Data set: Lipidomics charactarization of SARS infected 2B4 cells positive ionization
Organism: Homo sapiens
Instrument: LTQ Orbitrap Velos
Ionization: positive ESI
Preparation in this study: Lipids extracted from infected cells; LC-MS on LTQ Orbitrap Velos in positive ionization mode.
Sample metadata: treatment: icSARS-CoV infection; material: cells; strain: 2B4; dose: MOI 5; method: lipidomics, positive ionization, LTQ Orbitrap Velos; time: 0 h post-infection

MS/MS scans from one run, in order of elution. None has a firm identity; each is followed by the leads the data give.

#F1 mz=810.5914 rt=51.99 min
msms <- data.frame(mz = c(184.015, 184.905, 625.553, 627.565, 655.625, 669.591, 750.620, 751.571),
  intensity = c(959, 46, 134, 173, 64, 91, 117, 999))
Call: Tentative composition C46H85NO8P+. A better scan would help confirm this.
Assigned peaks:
- 669.591: C41H82O4P+
- 627.565: C42H75O3+
- 625.553: C42H73O3+
- 184.015: C7H7NO3P+

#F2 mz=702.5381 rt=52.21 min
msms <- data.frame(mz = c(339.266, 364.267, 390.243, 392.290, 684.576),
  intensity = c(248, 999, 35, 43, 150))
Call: Tentative composition C39H77NO7P+.

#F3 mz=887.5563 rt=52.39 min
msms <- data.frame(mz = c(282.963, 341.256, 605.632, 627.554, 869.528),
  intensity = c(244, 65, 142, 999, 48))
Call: Likely formula C45H85O13P ([M+Na]+, ion C45H85NaO13P+). A better scan would help confirm this.

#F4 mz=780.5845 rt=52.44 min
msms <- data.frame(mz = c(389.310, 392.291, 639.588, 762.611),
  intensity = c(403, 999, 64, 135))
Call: Tentative composition C45H83NO7P+.

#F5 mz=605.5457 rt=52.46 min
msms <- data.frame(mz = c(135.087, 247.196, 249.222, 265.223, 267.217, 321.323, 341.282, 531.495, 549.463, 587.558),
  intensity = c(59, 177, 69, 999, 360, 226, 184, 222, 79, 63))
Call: Composition C39H73O4+; not identified further. A better scan would help confirm this.

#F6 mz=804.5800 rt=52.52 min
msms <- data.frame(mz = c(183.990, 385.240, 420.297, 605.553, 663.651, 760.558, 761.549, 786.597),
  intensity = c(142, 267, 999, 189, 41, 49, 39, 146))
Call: Tentative composition C47H83NO7P+. A better scan would help confirm this.
Assigned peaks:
- 760.558: C45H79NO6P+ loss of C2H4O
- 385.240: C27H31NO+•
- 183.990: C7H5O4P+•

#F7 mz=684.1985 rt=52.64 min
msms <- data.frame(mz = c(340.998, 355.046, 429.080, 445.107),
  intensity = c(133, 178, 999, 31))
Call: Reads as siloxane background ion. A better scan would help confirm this.

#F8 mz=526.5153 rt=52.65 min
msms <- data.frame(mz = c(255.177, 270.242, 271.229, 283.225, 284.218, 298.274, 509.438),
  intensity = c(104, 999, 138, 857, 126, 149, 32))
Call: Composition C33H68NO3+; not identified further. A better scan would help confirm this.
Assigned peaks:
- 298.274: C18H36NO2+
- 283.225: C17H31O3+
- 270.242: C16H32NO2+

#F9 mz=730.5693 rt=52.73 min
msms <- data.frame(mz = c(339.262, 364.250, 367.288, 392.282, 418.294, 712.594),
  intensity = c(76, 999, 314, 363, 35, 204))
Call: Tentative composition C41H81NO7P+. Likely class: Glycerophospholipids. A better scan would help confirm this.
Assigned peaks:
- 339.262: C17H40O4P+

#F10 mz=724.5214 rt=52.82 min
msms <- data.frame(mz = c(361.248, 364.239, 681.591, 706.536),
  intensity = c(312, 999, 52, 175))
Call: Tentative composition C41H75NO7P+. A better scan would help confirm this.
Assigned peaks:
- 361.248: C19H38O4P+

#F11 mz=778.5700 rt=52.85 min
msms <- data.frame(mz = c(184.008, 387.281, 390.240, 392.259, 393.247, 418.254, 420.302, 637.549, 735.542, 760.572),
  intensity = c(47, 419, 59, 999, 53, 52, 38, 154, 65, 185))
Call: Tentative composition C45H81NO7P+.

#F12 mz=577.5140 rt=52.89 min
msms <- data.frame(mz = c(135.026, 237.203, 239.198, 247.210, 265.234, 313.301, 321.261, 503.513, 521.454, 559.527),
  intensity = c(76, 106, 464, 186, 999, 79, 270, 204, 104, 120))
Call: Composition C37H69O4+; not identified further. A better scan would help confirm this.

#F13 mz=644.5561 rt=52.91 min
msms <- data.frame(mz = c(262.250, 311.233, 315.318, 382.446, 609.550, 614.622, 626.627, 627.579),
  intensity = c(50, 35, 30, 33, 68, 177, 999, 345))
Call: Reads as inorganic or metal-containing ion.

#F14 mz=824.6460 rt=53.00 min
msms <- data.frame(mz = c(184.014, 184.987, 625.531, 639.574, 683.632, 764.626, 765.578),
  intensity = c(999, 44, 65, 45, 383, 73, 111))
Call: Tentative composition C48H91NO7P+. A better scan would help confirm this.
Assigned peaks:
- 765.578: C45H82O7P+ loss of C3H9N
- 764.626: C46H87NO5P+ loss of C2H4O2
- 683.632: C46H83O3+
- 625.531: C38H74O4P+
- 184.014: C7H7NO3P+

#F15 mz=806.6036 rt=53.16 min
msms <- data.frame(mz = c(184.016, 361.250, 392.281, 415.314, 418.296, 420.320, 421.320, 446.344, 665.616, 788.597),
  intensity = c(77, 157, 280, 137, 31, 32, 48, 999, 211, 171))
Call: Tentative composition C47H85NO7P+.

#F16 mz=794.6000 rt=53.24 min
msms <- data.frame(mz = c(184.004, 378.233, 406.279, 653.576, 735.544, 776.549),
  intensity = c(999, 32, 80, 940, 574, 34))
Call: Tentative composition C46H85NO7P+. A better scan would help confirm this.

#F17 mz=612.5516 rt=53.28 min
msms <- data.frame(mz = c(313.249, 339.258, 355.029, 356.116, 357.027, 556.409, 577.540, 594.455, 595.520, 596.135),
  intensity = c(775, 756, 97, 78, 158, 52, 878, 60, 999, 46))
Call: Composition C37H74NO5+; not identified further. A better scan would help confirm this.

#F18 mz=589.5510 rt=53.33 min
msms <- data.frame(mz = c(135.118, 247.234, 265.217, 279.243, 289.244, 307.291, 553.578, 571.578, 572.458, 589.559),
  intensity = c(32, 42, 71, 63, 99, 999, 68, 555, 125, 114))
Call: Composition C39H73O3+; not identified further. A better scan would help confirm this. Much of the strong signal is not assigned to this ion.

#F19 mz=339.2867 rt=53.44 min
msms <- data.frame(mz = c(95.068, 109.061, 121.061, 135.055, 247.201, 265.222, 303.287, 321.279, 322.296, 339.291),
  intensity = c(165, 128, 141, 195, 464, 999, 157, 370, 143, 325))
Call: Tentative composition C21H39O3+. A better scan would help confirm this. Much of the strong signal is not assigned to this ion.

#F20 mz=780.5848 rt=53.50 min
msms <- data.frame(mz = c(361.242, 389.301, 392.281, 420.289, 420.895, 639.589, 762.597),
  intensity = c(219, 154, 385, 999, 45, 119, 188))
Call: Composition C45H83NO7P+; not identified further. Likely class: Glycerophospholipids. A better scan would help confirm this.
Assigned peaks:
- 420.289: C28H38NO2+
- 389.301: C25H41O3+

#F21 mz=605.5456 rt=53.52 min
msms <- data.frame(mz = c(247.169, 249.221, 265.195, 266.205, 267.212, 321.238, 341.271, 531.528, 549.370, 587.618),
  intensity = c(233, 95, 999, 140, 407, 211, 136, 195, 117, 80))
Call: Likely formula C39H74O5 ([M+H-H2O]+, ion C39H73O4+). Likely class: Glycerolipids. A better scan would help confirm this.
Assigned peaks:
- 265.195: C20H25+
- 249.221: C17H29O+
- 247.169: C16H23O2+

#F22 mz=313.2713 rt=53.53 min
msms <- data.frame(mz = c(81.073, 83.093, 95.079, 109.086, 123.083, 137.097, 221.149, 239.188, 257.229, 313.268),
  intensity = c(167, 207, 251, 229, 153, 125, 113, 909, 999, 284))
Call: Tentative composition C19H37O3+. A better scan would help confirm this. Much of the strong signal is not assigned to this ion.

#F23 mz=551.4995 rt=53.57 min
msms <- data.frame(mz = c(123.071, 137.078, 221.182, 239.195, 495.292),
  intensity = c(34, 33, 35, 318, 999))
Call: Composition C35H67O4+; not identified further. A better scan would help confirm this. Much of the strong signal is not assigned to this ion.

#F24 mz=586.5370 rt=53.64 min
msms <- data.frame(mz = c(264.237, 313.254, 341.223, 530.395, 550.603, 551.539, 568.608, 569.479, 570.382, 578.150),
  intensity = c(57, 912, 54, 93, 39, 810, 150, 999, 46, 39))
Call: Tentative composition C35H72NO5+. A better scan would help confirm this. Much of the strong signal is not assigned to this ion.

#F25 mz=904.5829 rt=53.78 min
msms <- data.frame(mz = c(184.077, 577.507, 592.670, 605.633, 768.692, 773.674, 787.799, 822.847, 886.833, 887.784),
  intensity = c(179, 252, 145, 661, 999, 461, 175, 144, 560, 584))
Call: Tentative composition C47H87NO13P+. Much of the strong signal is not assigned to this ion.

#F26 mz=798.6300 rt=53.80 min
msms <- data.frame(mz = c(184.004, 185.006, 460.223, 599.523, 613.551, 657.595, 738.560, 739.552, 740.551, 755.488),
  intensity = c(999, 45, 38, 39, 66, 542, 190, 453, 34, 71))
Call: Tentative composition C46H89NO7P+. A better scan would help confirm this.

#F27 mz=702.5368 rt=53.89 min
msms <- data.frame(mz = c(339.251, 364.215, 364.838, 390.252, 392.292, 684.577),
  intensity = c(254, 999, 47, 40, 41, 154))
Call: A weak lead: PE 34:0, C39H78NO8P, [M+H-H2O]+.
Assigned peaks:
- 392.292: C20H43NO4P+
- 339.251: C20H35O4+

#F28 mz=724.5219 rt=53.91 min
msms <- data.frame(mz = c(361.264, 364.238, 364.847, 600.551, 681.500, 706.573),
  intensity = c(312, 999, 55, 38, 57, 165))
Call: Composition C41H75NO7P+; not identified further. Likely class: Glycerophospholipids. A better scan would help confirm this.

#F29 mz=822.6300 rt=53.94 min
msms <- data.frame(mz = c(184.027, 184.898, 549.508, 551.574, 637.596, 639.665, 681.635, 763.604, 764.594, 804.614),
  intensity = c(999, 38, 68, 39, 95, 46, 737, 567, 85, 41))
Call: Tentative composition C48H89NO7P+. A better scan would help confirm this.

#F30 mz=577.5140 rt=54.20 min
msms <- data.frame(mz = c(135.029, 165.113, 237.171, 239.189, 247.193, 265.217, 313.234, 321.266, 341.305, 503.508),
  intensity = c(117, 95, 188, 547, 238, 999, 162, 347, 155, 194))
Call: Tentative composition C37H69O4+. A better scan would help confirm this.

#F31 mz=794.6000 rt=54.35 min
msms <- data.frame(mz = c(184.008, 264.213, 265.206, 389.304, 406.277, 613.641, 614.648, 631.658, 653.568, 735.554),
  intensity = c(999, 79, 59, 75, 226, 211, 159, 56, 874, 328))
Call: Tentative composition C46H85NO7P+. A better scan would help confirm this.

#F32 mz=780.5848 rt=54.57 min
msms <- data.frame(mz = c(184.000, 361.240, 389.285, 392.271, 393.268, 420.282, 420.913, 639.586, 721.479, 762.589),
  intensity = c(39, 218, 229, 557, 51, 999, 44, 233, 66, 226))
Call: Composition C45H83NO7P+; not identified further. Likely class: Glycerophospholipids. A better scan would help confirm this.
Assigned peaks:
- 420.282: C21H43NO5P+

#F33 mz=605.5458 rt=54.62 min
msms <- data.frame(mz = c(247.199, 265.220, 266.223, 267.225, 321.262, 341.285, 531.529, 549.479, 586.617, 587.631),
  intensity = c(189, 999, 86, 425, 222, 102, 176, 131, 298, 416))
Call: Composition C39H73O4+; not identified further. A better scan would help confirm this.

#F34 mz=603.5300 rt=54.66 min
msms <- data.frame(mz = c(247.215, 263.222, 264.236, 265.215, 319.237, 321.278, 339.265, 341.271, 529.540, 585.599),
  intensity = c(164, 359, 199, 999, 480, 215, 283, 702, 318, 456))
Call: Tentative composition C39H71O4+.
